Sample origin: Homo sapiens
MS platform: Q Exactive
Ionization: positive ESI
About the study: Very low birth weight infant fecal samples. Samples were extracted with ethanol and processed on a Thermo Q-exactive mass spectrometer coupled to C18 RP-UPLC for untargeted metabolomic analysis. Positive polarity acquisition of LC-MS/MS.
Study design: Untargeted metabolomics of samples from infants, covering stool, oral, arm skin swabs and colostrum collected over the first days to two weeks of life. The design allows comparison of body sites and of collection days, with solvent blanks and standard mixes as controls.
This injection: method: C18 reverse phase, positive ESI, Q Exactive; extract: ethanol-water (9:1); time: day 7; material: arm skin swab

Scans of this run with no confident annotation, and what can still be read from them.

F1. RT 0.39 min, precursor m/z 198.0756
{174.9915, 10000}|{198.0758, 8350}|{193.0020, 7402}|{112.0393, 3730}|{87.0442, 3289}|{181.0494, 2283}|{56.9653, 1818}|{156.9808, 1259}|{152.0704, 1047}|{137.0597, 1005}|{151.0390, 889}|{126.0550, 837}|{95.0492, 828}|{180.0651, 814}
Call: Reads as calcium adduct ion (CaC3H16N3O4+).

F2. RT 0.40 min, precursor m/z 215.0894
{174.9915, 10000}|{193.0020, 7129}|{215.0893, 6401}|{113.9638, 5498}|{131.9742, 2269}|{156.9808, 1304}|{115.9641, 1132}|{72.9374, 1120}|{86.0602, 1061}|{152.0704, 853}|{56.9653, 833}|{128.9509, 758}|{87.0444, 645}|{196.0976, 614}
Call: Small ions: 87.0444 C4H7O2+, 86.0602 C4H8NO+.

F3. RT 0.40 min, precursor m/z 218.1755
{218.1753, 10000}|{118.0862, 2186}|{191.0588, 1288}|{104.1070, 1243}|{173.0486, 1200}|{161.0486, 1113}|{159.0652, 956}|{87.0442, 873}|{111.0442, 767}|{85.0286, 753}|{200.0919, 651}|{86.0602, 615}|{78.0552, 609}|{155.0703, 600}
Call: Best ion formula, uncertain: C11H24NO3+.

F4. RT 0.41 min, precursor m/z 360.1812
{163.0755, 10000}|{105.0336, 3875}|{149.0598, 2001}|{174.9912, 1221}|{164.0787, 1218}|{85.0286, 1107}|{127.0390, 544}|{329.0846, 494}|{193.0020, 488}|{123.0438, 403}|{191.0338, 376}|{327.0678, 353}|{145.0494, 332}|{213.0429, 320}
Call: Tentatively Di(propylene glycol) dibenzoate, CC(COCC(C)OC(=O)c1ccccc1)OC(=O)c1ccccc1 or a related isomer (C20H22O5, [M+NH4]+). Likely class: Benzene and substituted derivatives.
Candidates for C20H22O5 [M+NH4]+, with the chance of each: Di(propylene glycol) dibenzoate, CC(COCC(C)OC(=O)c1ccccc1)OC(=O)c1ccccc1: 44%; 2-(2-benzoyloxypropoxy)propyl benzoate, CC(COC(=O)c1ccccc1)OCC(C)OC(=O)c1ccccc1: 16%; 2-(1-benzoyloxypropan-2-yloxy)propyl benzoate, CC(COC(=O)c1ccccc1)OC(C)COC(=O)c1ccccc1: 10%; 3-(3-benzoyloxypropoxy)propyl benzoate, O=C(OCCCOCCCOC(=O)c1ccccc1)c1ccccc1: 8%; none of these: 22%
Annotated peaks: 85.0286 = C4H5O2+; 105.0336 = C7H5O+; 123.0438 = C7H7O2+; 127.0390 = C6H7O3+; 149.0598 = C9H9O2+; 163.0755 = C10H11O2+

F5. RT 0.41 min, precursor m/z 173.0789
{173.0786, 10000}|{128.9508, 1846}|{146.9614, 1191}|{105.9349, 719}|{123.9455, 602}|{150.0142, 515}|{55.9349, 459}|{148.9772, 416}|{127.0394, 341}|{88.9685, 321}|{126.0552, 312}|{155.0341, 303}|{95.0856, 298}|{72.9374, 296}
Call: Best ion formula, uncertain: C6H14NaO4+. A better scan would help confirm this.

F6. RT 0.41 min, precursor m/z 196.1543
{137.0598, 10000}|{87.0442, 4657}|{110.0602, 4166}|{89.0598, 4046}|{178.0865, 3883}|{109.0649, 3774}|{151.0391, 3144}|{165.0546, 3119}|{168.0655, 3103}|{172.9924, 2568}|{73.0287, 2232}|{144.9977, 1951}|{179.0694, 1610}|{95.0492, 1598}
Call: Composition C8H22NO4+; not identified further. A better scan would help confirm this. Much of the strong signal is not assigned to this ion.

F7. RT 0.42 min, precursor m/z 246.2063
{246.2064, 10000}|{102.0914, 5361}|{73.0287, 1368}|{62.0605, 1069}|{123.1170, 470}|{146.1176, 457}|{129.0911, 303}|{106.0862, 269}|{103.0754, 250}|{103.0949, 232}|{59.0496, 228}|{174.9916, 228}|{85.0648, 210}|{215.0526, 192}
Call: Likely CC1(C)CC(OCCO)CC(C)(C)N1CCO (C13H27NO3, [M+H]+).
Candidates for C13H27NO3 [M+H]+, with the chance of each: CC1(C)CC(OCCO)CC(C)(C)N1CCO: 71%; 1,3-bis(2-hydroxyethyl)-2,2,6,6-tetramethylpiperidin-4-ol, CC1(C)CC(O)C(CCO)C(C)(C)N1CCO: 3%; none of these: 26%
Annotated peaks: 59.0496 = C3H7O+; 62.0605 = C2H8NO+; 73.0287 = C3H5O2+; 102.0914 = C5H12NO+; 103.0754 = C5H11O2+; 106.0862 = C4H12NO2+; 123.1170 = C9H15+; 129.0911 = C7H13O2+; 146.1176 = C7H16NO2+; 246.2064 = C13H28NO3+ precursor

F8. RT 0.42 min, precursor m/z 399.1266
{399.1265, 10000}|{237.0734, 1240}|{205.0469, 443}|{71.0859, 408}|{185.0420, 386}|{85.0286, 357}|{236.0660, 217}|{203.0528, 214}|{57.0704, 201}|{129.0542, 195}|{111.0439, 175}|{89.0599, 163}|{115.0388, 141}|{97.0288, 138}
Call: Likely formula C16H24O10 ([M+Na]+, ion C16H24NaO10+).
Annotated peaks: 57.0704 = C4H9+; 71.0859 = C5H11+; 85.0286 = C4H5O2+; 89.0599 = C4H9O2+; 97.0288 = C5H5O2+; 111.0439 = C6H7O2+; 115.0388 = C5H7O3+; 129.0542 = C6H9O3+; 185.0420 = C6H10NaO5+; 203.0528 = C6H12NaO6+; 205.0469 = C9H10NaO4+; 236.0660 = C10H13NaO5+•; 237.0734 = C10H14NaO5+; 399.1265 = C16H24NaO10+ precursor

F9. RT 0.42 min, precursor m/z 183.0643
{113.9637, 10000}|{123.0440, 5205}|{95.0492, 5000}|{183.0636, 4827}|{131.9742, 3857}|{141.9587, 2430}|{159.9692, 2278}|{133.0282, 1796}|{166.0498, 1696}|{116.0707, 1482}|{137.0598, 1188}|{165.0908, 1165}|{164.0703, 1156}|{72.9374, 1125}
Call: Composition C9H11O4+; not identified further. A better scan would help confirm this. Much of the strong signal is not assigned to this ion.

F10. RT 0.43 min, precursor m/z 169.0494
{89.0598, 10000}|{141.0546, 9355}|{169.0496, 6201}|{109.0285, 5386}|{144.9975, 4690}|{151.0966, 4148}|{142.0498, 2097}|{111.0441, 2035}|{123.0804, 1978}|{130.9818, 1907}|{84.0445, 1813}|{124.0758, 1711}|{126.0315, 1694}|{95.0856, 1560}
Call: Likely formula C8H8O4 ([M+H]+, ion C8H9O4+).

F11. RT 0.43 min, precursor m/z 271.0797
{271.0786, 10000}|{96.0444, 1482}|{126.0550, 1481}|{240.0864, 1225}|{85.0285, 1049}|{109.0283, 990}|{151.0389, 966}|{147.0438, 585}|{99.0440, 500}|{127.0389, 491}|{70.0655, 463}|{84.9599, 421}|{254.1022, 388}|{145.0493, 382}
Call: Mass differences fit C6H10O5 to 109.0283. Small ions: 85.0285 C4H5O2+, 70.0655 C4H8N+.

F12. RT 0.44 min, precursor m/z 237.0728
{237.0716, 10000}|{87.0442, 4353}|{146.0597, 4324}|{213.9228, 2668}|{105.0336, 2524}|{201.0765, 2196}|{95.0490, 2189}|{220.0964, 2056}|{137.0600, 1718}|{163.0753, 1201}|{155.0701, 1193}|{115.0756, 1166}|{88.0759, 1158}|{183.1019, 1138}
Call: Small ions: 87.0442 C4H7O2+.

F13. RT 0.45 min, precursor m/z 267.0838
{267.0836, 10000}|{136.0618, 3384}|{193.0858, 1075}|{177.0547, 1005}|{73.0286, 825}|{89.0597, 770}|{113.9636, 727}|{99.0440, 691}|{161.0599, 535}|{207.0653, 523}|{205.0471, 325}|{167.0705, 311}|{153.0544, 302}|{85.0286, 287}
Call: Best ion formula, uncertain: C11H16NaO6+.
Annotated peaks: 73.0286 = C3H5O2+; 85.0286 = C4H5O2+; 89.0597 = C4H9O2+; 99.0440 = C5H7O2+; 153.0544 = C8H9O3+; 161.0599 = C10H9O2+; 167.0705 = C9H11O3+; 177.0547 = C10H9O3+ (loss of CH7NaO3); 193.0858 = C11H13O3+ (loss of H3NaO3); 205.0471 = C9H10NaO4+ (loss of C2H6O2); 207.0653 = C11H11O4+ (loss of H5NaO2); 267.0836 = C11H16NaO6+ precursor

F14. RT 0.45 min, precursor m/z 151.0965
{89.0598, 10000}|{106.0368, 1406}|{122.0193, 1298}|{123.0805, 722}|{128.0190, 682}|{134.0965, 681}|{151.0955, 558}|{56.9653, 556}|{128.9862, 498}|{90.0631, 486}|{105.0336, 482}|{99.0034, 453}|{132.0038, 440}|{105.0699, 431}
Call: Likely formula C6H14O4 ([M+H]+, ion C6H15O4+). A better scan would help confirm this.
Candidates for C6H14O4 [M+H]+, with the chance of each: Triethylene glycol, OCCOCCOCCO: 42%; 1-[2-(2-hydroxyethoxy)ethoxy]ethanol, CC(O)OCCOCCO: 3%; none of these: 55%
Annotated peaks: 89.0598 = C4H9O2+ (loss of C2H6O2); 151.0955 = C6H15O4+ precursor

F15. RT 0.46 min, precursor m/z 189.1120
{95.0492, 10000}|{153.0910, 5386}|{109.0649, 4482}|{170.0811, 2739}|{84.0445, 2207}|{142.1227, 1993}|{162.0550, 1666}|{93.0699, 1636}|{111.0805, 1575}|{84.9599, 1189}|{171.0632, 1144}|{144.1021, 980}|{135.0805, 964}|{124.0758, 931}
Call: Likely formula C9H16O4 ([M+H]+, ion C9H17O4+).
Annotated peaks: 93.0699 = C7H9+ (loss of C2H8O4); 95.0492 = C6H7O+ (loss of C3H10O3); 109.0649 = C7H9O+ (loss of C2H8O3); 111.0805 = C7H11O+ (loss of C2H6O3); 135.0805 = C9H11O+ (loss of 3 H2O); 153.0910 = C9H13O2+ (loss of 2 H2O)

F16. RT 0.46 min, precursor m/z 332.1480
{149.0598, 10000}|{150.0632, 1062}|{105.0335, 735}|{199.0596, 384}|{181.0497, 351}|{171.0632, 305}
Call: [M+NH4]+ of C18H18O5; best candidate, uncertain: Diethylene glycol dibenzoate, O=C(OCCOCCOC(=O)c1ccccc1)c1ccccc1. Likely class: Benzene and substituted derivatives.
Candidates for C18H18O5 [M+NH4]+, with the chance of each: Diethylene glycol dibenzoate, O=C(OCCOCCOC(=O)c1ccccc1)c1ccccc1: 69%; none of these: 31%
Annotated peaks: 105.0335 = C7H5O+; 149.0598 = C9H9O2+

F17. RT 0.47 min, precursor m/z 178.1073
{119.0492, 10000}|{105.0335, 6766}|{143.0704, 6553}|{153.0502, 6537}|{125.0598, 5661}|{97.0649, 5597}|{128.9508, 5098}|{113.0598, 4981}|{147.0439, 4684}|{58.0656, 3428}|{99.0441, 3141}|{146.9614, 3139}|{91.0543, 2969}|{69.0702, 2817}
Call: Composition C7H16NO4+; not identified further.

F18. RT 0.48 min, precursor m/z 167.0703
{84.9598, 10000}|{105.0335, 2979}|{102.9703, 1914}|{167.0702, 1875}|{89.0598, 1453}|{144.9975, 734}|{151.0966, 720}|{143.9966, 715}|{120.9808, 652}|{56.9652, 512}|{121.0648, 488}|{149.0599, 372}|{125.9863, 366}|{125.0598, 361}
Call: Likely formula C9H10O3 ([M+H]+, ion C9H11O3+). Much of the strong signal is not assigned to this ion.

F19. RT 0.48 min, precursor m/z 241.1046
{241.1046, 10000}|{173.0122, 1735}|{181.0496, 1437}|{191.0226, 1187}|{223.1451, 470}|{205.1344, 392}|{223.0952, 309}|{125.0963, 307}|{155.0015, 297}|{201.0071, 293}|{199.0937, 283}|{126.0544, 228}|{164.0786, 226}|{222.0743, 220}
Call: Best ion formula, uncertain: C10H18NaO5+. This ion alone may not settle the call.

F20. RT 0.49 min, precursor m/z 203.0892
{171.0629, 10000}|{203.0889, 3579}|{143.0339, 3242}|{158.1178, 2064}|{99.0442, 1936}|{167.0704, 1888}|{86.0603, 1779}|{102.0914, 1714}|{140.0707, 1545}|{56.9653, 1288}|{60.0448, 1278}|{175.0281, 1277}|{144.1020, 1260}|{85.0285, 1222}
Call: Composition C7H16NaO5+; not identified further. A better scan would help confirm this.

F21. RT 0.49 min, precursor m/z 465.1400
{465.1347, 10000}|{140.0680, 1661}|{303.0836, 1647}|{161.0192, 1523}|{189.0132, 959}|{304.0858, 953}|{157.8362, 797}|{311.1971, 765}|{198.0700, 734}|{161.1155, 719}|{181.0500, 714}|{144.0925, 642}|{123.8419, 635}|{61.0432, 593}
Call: Best ion formula, uncertain: C20H26NaO11+. A better scan would help confirm this.

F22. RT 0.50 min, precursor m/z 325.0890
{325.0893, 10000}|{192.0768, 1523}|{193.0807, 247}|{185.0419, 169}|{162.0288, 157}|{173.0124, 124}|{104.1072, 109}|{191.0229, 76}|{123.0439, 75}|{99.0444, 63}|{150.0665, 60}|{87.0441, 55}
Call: Tentatively Methoxybenzenediol + O-Hex, COc1cc(O)ccc1OC1OC(CO)C(O)C(O)C1O or a related isomer (C13H18O8, [M+Na]+).
Candidates for C13H18O8 [M+Na]+, with the chance of each: salirepin, OCc1cc(O)ccc1OC1OC(CO)C(O)C(O)C1O: 11%; Methoxybenzenediol + O-Hex, COc1cc(O)ccc1OC1OC(CO)C(O)C(O)C1O: 10%; Tachioside, COc1cc(OC2OC(CO)C(O)C(O)C2O)ccc1O: 5%; COc1cc(O)cc(OC2OC(CO)C(O)C(O)C2O)c1: 4%; none of these: 70%
Annotated peaks: 99.0444 = C5H7O2+; 123.0439 = C7H7O2+; 162.0288 = C7H7NaO3+•; 185.0419 = C6H10NaO5+; 325.0893 = C13H18NaO8+ precursor

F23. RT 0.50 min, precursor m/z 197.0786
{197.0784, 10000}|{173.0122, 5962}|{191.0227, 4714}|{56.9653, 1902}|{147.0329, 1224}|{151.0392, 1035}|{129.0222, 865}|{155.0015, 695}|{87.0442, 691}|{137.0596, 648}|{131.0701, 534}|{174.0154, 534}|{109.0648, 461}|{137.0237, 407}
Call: Best ion formula, uncertain: C8H14NaO4+. A better scan would help confirm this. Much of the strong signal is not assigned to this ion.

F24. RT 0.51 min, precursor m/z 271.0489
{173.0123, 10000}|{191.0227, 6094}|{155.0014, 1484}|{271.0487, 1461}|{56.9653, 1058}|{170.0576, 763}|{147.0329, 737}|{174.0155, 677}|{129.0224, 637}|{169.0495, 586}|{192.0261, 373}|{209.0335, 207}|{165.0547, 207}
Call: Reads as metal adduct ion.

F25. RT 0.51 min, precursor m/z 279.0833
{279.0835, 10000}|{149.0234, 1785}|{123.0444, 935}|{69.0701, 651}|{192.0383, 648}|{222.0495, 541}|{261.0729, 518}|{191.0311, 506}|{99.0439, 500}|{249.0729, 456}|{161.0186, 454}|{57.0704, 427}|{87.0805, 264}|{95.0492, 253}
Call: Likely formula C12H16O6 ([M+Na]+, ion C12H16NaO6+).
Annotated peaks: 57.0704 = C4H9+; 69.0701 = C5H9+; 87.0805 = C5H11O+; 95.0492 = C6H7O+; 99.0439 = C5H7O2+; 123.0444 = C7H7O2+; 149.0234 = C8H5O3+; 191.0311 = C8H8NaO4+ (loss of C4H8O2); 192.0383 = C8H9NaO4+•; 222.0495 = C9H11NaO5+•; 249.0729 = C11H14NaO5+ (loss of CH2O); 261.0729 = C12H14NaO5+ (loss of H2O); 279.0835 = C12H16NaO6+ precursor

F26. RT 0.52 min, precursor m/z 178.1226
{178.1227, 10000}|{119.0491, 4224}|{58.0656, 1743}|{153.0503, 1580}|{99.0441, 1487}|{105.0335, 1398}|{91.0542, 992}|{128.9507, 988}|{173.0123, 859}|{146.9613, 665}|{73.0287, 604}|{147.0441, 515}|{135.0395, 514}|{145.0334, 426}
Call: Likely trimethyl(phenacyl)azanium, C[N+](C)(C)CC(=O)c1ccccc1 (C11H16NO, [M]+).
Candidates for C11H16NO [M]+, with the chance of each: trimethyl(phenacyl)azanium, C[N+](C)(C)CC(=O)c1ccccc1: 72%; none of these: 28%
Annotated peaks: 58.0656 = C3H8N+ dimethyliminium; 91.0542 = C7H7+ (loss of C4H9NO); 105.0335 = C7H5O+ benzoyl; 119.0491 = C8H7O+ (*CC(=O)c1ccccc1); 178.1227 = C11H16NO+ precursor

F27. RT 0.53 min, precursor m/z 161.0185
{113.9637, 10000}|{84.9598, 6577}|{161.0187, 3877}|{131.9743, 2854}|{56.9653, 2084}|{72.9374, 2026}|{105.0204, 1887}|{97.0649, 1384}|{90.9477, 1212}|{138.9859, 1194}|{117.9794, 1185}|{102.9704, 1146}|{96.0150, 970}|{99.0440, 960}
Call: No annotation.

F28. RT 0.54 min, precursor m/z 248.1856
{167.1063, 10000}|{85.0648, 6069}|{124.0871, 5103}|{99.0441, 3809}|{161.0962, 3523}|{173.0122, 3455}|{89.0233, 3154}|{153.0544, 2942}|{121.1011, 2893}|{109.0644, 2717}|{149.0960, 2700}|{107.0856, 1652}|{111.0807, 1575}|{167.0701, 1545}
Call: Best ion formula, uncertain: C12H26NO4+.
Annotated peaks: 85.0648 = C5H9O+; 89.0233 = C3H5O3+; 99.0441 = C5H7O2+; 107.0856 = C8H11+; 109.0644 = C7H9O+; 111.0807 = C7H11O+; 149.0960 = C10H13O+ (loss of C2H13NO3); 167.1063 = C10H15O2+ (loss of C2H11NO2)

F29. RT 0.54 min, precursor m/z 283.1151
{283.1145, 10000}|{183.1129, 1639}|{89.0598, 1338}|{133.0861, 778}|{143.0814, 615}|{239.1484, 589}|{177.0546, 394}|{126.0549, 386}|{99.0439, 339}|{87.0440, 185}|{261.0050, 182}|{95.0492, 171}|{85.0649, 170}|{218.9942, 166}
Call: Best ion formula, uncertain: C12H20NaO6+. A better scan would help confirm this.
